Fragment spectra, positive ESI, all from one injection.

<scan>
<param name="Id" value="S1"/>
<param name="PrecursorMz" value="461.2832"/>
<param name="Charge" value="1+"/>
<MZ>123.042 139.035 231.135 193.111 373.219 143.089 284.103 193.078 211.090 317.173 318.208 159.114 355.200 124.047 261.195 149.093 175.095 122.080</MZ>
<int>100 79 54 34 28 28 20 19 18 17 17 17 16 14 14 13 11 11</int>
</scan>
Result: Low-mass fragments fit 122.080 C4H12NO3+. It comes off at 182 s.

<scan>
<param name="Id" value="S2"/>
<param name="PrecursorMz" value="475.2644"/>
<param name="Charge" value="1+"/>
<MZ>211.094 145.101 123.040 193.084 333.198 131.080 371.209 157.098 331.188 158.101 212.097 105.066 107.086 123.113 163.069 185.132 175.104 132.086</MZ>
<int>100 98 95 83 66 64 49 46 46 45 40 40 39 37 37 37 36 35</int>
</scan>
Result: Low-mass fragments fit 145.101 C11H13+, 131.080 C5H11N2O2+, 107.086 C8H11+. It comes off at 197 s.

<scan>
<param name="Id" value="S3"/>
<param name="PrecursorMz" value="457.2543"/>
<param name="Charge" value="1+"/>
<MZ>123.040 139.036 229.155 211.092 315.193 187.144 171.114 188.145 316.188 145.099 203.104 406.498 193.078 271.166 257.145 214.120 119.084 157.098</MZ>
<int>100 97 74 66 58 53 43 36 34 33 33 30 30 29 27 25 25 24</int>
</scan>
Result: Unassigned. It comes off at 204 s.

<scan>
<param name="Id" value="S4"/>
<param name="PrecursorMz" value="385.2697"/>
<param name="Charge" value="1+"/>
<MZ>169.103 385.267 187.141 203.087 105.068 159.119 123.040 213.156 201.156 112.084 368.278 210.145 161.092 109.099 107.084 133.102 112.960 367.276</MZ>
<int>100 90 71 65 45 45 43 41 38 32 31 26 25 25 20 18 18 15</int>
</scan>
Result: Low-mass fragments fit 133.102 C10H13+. It comes off at 220 s.

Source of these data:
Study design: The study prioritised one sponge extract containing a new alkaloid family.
Method: UPLC-QTOF MS/MS, Agilent 6545
Run type: standard
Dataset: Marine Specimens Lab
MassIVE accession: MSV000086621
